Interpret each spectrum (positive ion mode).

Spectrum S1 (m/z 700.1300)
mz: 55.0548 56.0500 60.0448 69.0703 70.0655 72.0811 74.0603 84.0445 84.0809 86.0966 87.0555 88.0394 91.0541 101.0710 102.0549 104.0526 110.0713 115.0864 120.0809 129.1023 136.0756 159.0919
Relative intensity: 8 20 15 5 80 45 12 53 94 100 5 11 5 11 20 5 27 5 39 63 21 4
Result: Small ions: 136.0756 C8H10NO+, 129.1023 C6H13N2O+, 120.0809 C8H10N+, 110.0713 C5H8N3+, 102.0549 C4H8NO2+, 101.0710 C4H9N2O+, 91.0541 C7H7+, 88.0394 C3H6NO2+, 86.0966 C5H12N+, 84.0809 C5H10N+, 84.0445 C4H6NO+, 74.0603 C3H8NO+, 72.0811 C4H10N+, 70.0655 C4H8N+, 69.0703 C5H9+, 60.0448 C2H6NO+, 56.0500 C3H6N+, 55.0548 C4H7+. Possible markers: 136.0756 (tyrosine immonium), 120.0809 (phenylalanine immonium), 110.0713 (histidine immonium). Retention 245 s.

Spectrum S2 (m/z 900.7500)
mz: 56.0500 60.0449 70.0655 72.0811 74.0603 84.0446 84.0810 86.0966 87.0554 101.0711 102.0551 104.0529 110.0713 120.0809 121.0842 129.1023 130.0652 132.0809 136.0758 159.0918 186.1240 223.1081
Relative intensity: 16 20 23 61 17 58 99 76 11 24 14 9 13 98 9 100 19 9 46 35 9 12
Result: Small ions: 159.0918 C10H11N2+, 136.0758 C8H10NO+, 132.0809 C9H10N+, 130.0652 C9H8N+, 129.1023 C6H13N2O+, 120.0809 C8H10N+, 110.0713 C5H8N3+, 102.0551 C4H8NO2+, 101.0711 C4H9N2O+, 87.0554 C3H7N2O+, 86.0966 C5H12N+, 84.0810 C5H10N+, 84.0446 C4H6NO+, 74.0603 C3H8NO+, 72.0811 C4H10N+, 70.0655 C4H8N+, 60.0449 C2H6NO+, 56.0500 C3H6N+. Possible markers: 159.0918 (tryptophan immonium), 136.0758 (tyrosine immonium), 130.0652 (indole methylene). Retention 244 s.

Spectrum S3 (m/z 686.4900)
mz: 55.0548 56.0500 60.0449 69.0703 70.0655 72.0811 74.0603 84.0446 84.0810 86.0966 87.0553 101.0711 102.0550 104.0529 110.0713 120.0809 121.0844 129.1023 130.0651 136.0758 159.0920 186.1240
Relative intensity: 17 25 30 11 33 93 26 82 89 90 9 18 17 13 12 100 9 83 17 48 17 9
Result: Small ions: 159.0920 C10H11N2+, 136.0758 C8H10NO+, 130.0651 C9H8N+, 129.1023 C6H13N2O+, 120.0809 C8H10N+, 110.0713 C5H8N3+, 102.0550 C4H8NO2+, 101.0711 C4H9N2O+, 87.0553 C3H7N2O+, 86.0966 C5H12N+, 84.0810 C5H10N+, 84.0446 C4H6NO+, 74.0603 C3H8NO+, 72.0811 C4H10N+, 70.0655 C4H8N+, 69.0703 C5H9+, 60.0449 C2H6NO+, 56.0500 C3H6N+, 55.0548 C4H7+. Possible markers: 159.0920 (tryptophan immonium), 136.0758 (tyrosine immonium), 130.0651 (indole methylene). Retention 240 s.

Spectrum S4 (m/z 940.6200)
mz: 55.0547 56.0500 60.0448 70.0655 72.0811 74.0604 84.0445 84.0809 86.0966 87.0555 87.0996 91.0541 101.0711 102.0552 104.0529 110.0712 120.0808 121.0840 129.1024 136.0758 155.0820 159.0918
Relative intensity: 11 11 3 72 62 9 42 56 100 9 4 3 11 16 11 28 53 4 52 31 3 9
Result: Small ions: 159.0918 C10H11N2+, 136.0758 C8H10NO+, 129.1024 C6H13N2O+, 120.0808 C8H10N+, 110.0712 C5H8N3+, 102.0552 C4H8NO2+, 101.0711 C4H9N2O+, 87.0555 C3H7N2O+, 86.0966 C5H12N+, 84.0809 C5H10N+, 84.0445 C4H6NO+, 74.0604 C3H8NO+, 72.0811 C4H10N+, 70.0655 C4H8N+, 56.0500 C3H6N+, 55.0547 C4H7+. Possible markers: 136.0758 (tyrosine immonium), 120.0808 (phenylalanine immonium), 110.0712 (histidine immonium). Retention 298 s.

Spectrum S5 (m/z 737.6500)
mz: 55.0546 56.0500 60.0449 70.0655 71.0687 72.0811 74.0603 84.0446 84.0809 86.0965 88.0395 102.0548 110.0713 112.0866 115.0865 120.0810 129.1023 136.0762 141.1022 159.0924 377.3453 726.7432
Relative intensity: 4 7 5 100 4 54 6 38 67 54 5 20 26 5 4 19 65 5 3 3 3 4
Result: Small ions: 136.0762 C8H10NO+, 129.1023 C6H13N2O+, 120.0810 C8H10N+, 110.0713 C5H8N3+, 102.0548 C4H8NO2+, 88.0395 C3H6NO2+, 86.0965 C5H12N+, 84.0809 C5H10N+, 84.0446 C4H6NO+, 74.0603 C3H8NO+, 72.0811 C4H10N+, 70.0655 C4H8N+, 60.0449 C2H6NO+, 56.0500 C3H6N+. Possible markers: 120.0810 (phenylalanine immonium), 110.0713 (histidine immonium), 86.0965 (leucine or isoleucine immonium). Retention 211 s.

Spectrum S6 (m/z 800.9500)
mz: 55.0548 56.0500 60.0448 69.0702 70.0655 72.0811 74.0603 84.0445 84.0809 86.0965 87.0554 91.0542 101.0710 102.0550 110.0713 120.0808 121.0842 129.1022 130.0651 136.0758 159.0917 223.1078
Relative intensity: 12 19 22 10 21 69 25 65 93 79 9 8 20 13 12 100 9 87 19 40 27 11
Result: Small ions: 159.0917 C10H11N2+, 136.0758 C8H10NO+, 130.0651 C9H8N+, 129.1022 C6H13N2O+, 120.0808 C8H10N+, 110.0713 C5H8N3+, 102.0550 C4H8NO2+, 101.0710 C4H9N2O+, 91.0542 C7H7+, 87.0554 C3H7N2O+, 86.0965 C5H12N+, 84.0809 C5H10N+, 84.0445 C4H6NO+, 74.0603 C3H8NO+, 72.0811 C4H10N+, 70.0655 C4H8N+, 69.0702 C5H9+, 60.0448 C2H6NO+, 56.0500 C3H6N+, 55.0548 C4H7+. Possible markers: 159.0917 (tryptophan immonium), 136.0758 (tyrosine immonium), 130.0651 (indole methylene). Retention 236 s.

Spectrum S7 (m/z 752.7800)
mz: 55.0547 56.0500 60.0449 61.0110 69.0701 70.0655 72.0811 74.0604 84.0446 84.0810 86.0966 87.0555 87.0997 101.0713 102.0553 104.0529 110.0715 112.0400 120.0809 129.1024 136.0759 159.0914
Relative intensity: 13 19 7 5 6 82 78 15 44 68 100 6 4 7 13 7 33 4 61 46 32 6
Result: Small ions: 159.0914 C10H11N2+, 136.0759 C8H10NO+, 129.1024 C6H13N2O+, 120.0809 C8H10N+, 110.0715 C5H8N3+, 102.0553 C4H8NO2+, 101.0713 C4H9N2O+, 87.0555 C3H7N2O+, 86.0966 C5H12N+, 84.0810 C5H10N+, 84.0446 C4H6NO+, 74.0604 C3H8NO+, 72.0811 C4H10N+, 70.0655 C4H8N+, 69.0701 C5H9+, 60.0449 C2H6NO+, 56.0500 C3H6N+, 55.0547 C4H7+. Possible markers: 136.0759 (tyrosine immonium), 120.0809 (phenylalanine immonium), 110.0715 (histidine immonium). Retention 307 s.

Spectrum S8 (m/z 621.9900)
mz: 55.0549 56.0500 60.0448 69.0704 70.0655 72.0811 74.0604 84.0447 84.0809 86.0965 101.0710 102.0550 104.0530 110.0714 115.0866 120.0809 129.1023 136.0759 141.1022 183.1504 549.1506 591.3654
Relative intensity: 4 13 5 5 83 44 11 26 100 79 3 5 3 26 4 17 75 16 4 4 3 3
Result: Small ions: 136.0759 C8H10NO+, 129.1023 C6H13N2O+, 120.0809 C8H10N+, 110.0714 C5H8N3+, 102.0550 C4H8NO2+, 86.0965 C5H12N+, 84.0809 C5H10N+, 84.0447 C4H6NO+, 74.0604 C3H8NO+, 72.0811 C4H10N+, 70.0655 C4H8N+, 56.0500 C3H6N+. Possible markers: 136.0759 (tyrosine immonium), 120.0809 (phenylalanine immonium), 110.0714 (histidine immonium). Retention 225 s.

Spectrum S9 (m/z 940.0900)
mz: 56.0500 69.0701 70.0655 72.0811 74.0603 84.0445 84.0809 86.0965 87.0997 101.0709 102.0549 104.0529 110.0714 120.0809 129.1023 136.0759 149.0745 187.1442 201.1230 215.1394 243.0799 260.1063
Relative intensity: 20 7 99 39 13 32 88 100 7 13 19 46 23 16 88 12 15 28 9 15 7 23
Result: Small ions: 136.0759 C8H10NO+, 129.1023 C6H13N2O+, 120.0809 C8H10N+, 110.0714 C5H8N3+, 102.0549 C4H8NO2+, 101.0709 C4H9N2O+, 86.0965 C5H12N+, 84.0809 C5H10N+, 84.0445 C4H6NO+, 74.0603 C3H8NO+, 72.0811 C4H10N+, 70.0655 C4H8N+, 69.0701 C5H9+, 56.0500 C3H6N+. Possible markers: 120.0809 (phenylalanine immonium), 110.0714 (histidine immonium), 86.0965 (leucine or isoleucine immonium). Retention 234 s.

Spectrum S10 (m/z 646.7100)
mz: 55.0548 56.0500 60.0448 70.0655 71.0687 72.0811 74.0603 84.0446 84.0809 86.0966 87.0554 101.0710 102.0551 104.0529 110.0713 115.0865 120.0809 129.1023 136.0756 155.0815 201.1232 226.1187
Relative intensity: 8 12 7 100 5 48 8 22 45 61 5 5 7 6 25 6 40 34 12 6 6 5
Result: Small ions: 155.0815 C7H11N2O2+, 136.0756 C8H10NO+, 129.1023 C6H13N2O+, 120.0809 C8H10N+, 115.0865 C5H11N2O+, 110.0713 C5H8N3+, 102.0551 C4H8NO2+, 87.0554 C3H7N2O+, 86.0966 C5H12N+, 84.0809 C5H10N+, 84.0446 C4H6NO+, 74.0603 C3H8NO+, 72.0811 C4H10N+, 70.0655 C4H8N+, 60.0448 C2H6NO+, 56.0500 C3H6N+, 55.0548 C4H7+. Possible markers: 120.0809 (phenylalanine immonium), 110.0713 (histidine immonium), 86.0966 (leucine or isoleucine immonium). Retention 251 s.

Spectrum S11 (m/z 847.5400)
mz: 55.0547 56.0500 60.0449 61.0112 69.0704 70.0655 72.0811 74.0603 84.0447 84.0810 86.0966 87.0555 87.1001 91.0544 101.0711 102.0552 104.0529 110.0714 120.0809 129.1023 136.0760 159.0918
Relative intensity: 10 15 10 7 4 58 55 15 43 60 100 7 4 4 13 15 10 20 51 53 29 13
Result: Small ions: 159.0918 C10H11N2+, 136.0760 C8H10NO+, 129.1023 C6H13N2O+, 120.0809 C8H10N+, 110.0714 C5H8N3+, 102.0552 C4H8NO2+, 101.0711 C4H9N2O+, 87.0555 C3H7N2O+, 86.0966 C5H12N+, 84.0810 C5H10N+, 84.0447 C4H6NO+, 74.0603 C3H8NO+, 72.0811 C4H10N+, 70.0655 C4H8N+, 60.0449 C2H6NO+, 56.0500 C3H6N+, 55.0547 C4H7+. Possible markers: 136.0760 (tyrosine immonium), 120.0809 (phenylalanine immonium), 110.0714 (histidine immonium). Retention 308 s.

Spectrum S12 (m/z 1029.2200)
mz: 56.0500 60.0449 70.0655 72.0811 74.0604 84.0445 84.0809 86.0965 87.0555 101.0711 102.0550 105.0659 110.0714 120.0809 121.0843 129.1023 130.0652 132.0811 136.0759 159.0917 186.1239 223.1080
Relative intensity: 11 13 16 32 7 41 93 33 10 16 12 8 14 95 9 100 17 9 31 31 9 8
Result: Small ions: 159.0917 C10H11N2+, 136.0759 C8H10NO+, 132.0811 C9H10N+, 130.0652 C9H8N+, 129.1023 C6H13N2O+, 120.0809 C8H10N+, 110.0714 C5H8N3+, 105.0659 C3H9N2O2+, 102.0550 C4H8NO2+, 101.0711 C4H9N2O+, 87.0555 C3H7N2O+, 86.0965 C5H12N+, 84.0809 C5H10N+, 84.0445 C4H6NO+, 74.0604 C3H8NO+, 72.0811 C4H10N+, 70.0655 C4H8N+, 60.0449 C2H6NO+, 56.0500 C3H6N+. Possible markers: 159.0917 (tryptophan immonium), 136.0759 (tyrosine immonium), 130.0652 (indole methylene). Retention 241 s.

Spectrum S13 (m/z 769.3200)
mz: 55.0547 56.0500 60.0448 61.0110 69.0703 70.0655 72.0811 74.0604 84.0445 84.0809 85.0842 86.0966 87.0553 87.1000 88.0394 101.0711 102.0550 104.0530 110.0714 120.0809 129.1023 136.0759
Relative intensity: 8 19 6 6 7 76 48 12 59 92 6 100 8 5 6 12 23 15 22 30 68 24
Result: Small ions: 136.0759 C8H10NO+, 129.1023 C6H13N2O+, 120.0809 C8H10N+, 110.0714 C5H8N3+, 102.0550 C4H8NO2+, 101.0711 C4H9N2O+, 88.0394 C3H6NO2+, 87.0553 C3H7N2O+, 86.0966 C5H12N+, 84.0809 C5H10N+, 84.0445 C4H6NO+, 74.0604 C3H8NO+, 72.0811 C4H10N+, 70.0655 C4H8N+, 69.0703 C5H9+, 60.0448 C2H6NO+, 56.0500 C3H6N+, 55.0547 C4H7+. Possible markers: 136.0759 (tyrosine immonium), 120.0809 (phenylalanine immonium), 110.0714 (histidine immonium). Retention 273 s.

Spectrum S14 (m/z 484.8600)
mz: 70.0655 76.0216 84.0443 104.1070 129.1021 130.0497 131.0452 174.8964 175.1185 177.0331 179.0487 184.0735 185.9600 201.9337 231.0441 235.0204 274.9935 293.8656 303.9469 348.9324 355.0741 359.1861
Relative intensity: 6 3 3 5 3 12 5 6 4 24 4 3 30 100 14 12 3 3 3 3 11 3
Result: Small ions: 130.0497 C5H8NO3+, 104.1070 C5H14NO+, 70.0655 C4H8N+. Retention 17 s.

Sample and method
Organism: Mus musculus
Mass spectrometer: Q Exactive
This injection: method: reverse phase C18, positive ESI, Q Exactive; extract: methanol-water (1:1)
Dataset: ABX 3D Mouse Plates 1-16
Repository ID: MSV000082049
